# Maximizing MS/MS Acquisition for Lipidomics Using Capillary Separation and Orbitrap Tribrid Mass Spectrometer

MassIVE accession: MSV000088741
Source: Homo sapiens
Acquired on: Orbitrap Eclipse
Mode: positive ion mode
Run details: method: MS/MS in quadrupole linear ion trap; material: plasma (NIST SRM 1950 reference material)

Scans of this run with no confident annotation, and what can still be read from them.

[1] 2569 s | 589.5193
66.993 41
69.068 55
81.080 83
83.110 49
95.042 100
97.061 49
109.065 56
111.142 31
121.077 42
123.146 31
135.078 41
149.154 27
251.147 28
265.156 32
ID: Ion formula probably C38H69O4+.

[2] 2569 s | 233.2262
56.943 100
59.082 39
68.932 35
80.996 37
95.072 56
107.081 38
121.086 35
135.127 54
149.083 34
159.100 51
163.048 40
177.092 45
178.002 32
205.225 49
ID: Formula: undetermined. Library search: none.

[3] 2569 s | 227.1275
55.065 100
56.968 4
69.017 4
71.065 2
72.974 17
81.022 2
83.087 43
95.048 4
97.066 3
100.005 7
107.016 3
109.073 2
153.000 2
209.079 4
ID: Composition C12H19O4+; not identified further. This scan alone may not settle the call. Some main peaks are unassigned, so the spectrum may be mixed.

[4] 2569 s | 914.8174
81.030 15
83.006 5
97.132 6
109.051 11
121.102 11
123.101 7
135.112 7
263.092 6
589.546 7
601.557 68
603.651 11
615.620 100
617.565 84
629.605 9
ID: Ion formula probably C58H108NO6+.

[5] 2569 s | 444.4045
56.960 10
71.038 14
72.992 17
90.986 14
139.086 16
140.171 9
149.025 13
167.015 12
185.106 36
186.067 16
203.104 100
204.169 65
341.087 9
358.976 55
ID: Composition C26H54NO4+; not identified further. This scan alone may not settle the call. Some main peaks are unassigned, so the spectrum may be mixed.

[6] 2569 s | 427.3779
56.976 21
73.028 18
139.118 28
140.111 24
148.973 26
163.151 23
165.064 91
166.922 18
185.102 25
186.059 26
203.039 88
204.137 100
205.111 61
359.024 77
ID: Composition C26H51O4+; not identified further. This scan alone may not settle the call. Some main peaks are unassigned, so the spectrum may be mixed.

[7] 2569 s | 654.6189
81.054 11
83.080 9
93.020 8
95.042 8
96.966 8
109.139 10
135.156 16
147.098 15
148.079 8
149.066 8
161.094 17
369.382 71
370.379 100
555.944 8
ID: Ion formula probably C44H80NO2+. Some main peaks are unassigned, so the spectrum may be mixed.

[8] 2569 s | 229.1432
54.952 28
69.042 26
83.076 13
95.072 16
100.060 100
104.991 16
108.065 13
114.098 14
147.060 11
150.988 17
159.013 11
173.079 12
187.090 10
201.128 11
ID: Precursor loses C4H8 to 173.079. Formula: undetermined. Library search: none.

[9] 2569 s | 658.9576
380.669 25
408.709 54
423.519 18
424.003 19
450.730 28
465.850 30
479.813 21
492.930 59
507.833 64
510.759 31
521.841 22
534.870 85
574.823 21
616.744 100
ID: Likely inorganic or metal-containing ion.

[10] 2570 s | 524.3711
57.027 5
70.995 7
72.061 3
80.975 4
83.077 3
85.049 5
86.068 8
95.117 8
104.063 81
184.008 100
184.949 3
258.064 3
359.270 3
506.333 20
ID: Ion formula probably C26H55NO7P+. This scan alone may not settle the call.

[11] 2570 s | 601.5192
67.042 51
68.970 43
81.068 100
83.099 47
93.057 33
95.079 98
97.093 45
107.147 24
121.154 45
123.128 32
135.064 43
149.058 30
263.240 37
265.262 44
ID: Ion formula probably C39H69O4+.

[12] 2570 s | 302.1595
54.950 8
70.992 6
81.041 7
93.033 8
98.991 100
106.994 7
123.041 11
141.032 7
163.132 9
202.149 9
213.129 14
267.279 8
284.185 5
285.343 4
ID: Composition C14H24NO6+; not identified further. This scan alone may not settle the call. Some main peaks are unassigned, so the spectrum may be mixed.

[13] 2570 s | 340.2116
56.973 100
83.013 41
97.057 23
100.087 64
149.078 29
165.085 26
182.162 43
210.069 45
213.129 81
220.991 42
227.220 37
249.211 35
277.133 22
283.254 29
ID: Formula: undetermined. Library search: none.

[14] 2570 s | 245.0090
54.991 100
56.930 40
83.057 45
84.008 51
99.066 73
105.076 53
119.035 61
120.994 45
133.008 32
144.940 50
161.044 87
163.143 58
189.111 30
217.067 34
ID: Formula: undetermined. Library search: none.

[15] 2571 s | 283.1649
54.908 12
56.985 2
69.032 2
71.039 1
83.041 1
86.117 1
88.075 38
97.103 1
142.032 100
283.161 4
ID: Ion formula probably C14H23N2O4+. This scan alone may not settle the call. Some main peaks are unassigned, so the spectrum may be mixed.

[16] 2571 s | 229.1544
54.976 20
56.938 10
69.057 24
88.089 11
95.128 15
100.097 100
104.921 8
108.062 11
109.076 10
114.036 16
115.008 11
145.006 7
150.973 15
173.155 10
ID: Ion formula probably C11H21N2O3+. This scan alone may not settle the call.

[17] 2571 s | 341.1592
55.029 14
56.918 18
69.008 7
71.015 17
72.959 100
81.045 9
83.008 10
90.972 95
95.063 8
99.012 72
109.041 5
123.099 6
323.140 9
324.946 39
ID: Formula: undetermined. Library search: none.

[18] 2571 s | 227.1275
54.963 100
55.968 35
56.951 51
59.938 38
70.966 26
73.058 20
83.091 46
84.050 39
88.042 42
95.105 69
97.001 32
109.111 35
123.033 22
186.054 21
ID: Composition C12H19O4+; not identified further. This scan alone may not settle the call. Some main peaks are unassigned, so the spectrum may be mixed.

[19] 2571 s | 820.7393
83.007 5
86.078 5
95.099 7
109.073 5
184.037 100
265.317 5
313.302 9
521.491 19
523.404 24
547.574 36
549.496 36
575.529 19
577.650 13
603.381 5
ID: Ion formula probably C51H98NO6+.
Annotated peaks: 521.491 C34H65O3+ | 184.037 C8H8O5+•

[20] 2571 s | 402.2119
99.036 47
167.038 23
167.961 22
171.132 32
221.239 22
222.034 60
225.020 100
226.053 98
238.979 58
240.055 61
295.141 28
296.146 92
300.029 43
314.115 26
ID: Likely siloxane background ion. This scan alone may not settle the call.

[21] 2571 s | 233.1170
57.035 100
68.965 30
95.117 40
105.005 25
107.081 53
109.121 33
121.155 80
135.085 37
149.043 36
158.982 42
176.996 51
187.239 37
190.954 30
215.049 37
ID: Formula: undetermined. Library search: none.

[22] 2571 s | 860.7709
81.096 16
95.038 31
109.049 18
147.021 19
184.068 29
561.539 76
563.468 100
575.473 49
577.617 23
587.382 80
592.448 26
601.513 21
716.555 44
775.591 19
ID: Ion formula probably C54H102NO6+. Some main peaks are unassigned, so the spectrum may be mixed.

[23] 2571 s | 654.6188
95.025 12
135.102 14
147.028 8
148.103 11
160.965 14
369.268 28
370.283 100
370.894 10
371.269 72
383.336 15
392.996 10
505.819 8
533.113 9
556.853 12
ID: Composition C44H80NO2+; not identified further. This scan alone may not settle the call. Some main peaks are unassigned, so the spectrum may be mixed.

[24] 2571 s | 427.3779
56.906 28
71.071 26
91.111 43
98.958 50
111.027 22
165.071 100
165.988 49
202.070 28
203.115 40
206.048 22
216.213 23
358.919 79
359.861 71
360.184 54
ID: Composition C26H51O4+; not identified further. This scan alone may not settle the call. Some main peaks are unassigned, so the spectrum may be mixed.

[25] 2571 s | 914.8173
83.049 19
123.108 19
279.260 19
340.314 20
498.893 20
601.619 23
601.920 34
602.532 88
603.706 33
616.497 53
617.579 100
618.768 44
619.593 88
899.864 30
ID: Ion formula probably C58H108NO6+.

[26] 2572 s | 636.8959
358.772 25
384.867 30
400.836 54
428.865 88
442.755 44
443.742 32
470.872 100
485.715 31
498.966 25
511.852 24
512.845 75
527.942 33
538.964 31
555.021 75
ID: Likely inorganic or metal-containing ion.

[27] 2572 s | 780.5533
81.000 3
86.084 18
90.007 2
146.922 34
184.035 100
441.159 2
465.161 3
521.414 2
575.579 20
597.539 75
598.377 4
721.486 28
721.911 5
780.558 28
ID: Ion formula probably C44H79NO8P+. This scan alone may not settle the call.

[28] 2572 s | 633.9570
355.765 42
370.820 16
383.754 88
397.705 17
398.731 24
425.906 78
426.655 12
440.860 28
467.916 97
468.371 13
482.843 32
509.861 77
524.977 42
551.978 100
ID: Likely inorganic or metal-containing ion.

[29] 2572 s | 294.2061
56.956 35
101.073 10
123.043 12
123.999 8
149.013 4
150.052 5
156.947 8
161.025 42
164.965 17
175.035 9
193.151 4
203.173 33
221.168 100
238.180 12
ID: Ion formula probably C17H28NO3+. Some main peaks are unassigned, so the spectrum may be mixed.
